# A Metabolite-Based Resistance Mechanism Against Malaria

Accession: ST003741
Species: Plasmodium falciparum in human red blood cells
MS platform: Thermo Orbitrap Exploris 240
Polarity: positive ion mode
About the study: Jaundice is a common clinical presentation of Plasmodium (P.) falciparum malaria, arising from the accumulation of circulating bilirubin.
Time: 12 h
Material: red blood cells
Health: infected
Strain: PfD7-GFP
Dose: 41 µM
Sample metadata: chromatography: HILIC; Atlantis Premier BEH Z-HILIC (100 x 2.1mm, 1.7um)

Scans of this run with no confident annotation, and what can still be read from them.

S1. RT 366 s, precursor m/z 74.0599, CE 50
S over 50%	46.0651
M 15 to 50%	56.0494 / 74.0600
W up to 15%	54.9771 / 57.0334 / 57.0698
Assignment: Ion C3H8NO+, likely [M+H]+ of C3H7NO; structure open. The spectrum may be mixed.
Structure candidates for C3H7NO [M+H]+, most likely first: Dimethylformamide, CN(C)C=O: 49%; N-Methylacetamide, CNC(C)=O: 11%; none of these: 40%
Peak formulas, by exact mass: 46.0651 C2H8N+; 56.0494 C3H6N+; 57.0334 C3H5O+; 74.0600 C3H8NO+ (precursor)

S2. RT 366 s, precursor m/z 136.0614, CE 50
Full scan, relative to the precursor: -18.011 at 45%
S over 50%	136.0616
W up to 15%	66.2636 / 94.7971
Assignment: Ion formula C5H6N5+; adduct and structure open. This scan alone may not settle the call.

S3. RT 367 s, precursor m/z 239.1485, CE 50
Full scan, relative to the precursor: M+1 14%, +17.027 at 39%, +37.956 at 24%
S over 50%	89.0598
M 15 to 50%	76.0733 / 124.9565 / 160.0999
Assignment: Tentatively pentaethylene glycol, OCCOCCOCCOCCOCCO (C10H22O6, [M+H]+).
Structure candidates for C10H22O6 [M+H]+, most likely first: pentaethylene glycol, OCCOCCOCCOCCOCCO: 52%; none of these: 48%
Peak formulas, by exact mass: 89.0598 C4H9O2+

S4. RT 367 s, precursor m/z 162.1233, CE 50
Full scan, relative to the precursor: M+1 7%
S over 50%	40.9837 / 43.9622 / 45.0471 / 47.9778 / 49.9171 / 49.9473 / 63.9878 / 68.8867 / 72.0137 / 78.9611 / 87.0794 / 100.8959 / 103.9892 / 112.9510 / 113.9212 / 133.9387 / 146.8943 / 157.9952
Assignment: Ion formula C6H16N3O2+; adduct and structure open. This scan alone may not settle the call. Much of the strong signal is not assigned to this ion.

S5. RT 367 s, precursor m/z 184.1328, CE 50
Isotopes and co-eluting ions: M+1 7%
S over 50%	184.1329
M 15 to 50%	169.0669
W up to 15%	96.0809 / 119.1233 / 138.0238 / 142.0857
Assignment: Ion formula C10H18NO2+; adduct and structure open. This scan alone may not settle the call.

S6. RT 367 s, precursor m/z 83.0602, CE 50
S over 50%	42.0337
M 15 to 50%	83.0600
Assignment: Ion formula C4H7N2+; adduct and structure open. This scan alone may not settle the call.
Peak formulas, by exact mass: 42.0337 C2H4N+; 83.0600 C4H7N2+ (precursor)

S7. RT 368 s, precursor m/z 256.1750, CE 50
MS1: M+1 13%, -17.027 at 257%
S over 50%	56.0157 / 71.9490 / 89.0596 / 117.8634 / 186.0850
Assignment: Ion formula C10H26NO6+; adduct and structure open. This ion alone may not settle the call. Much of the strong signal is not assigned to this ion.

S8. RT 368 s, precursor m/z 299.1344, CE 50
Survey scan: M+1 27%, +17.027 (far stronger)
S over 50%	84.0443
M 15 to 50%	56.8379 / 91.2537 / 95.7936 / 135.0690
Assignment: Tentative composition C12H19N4O5+. This ion alone may not settle the call.
Peak formulas, by exact mass: 84.0443 C4H6NO+
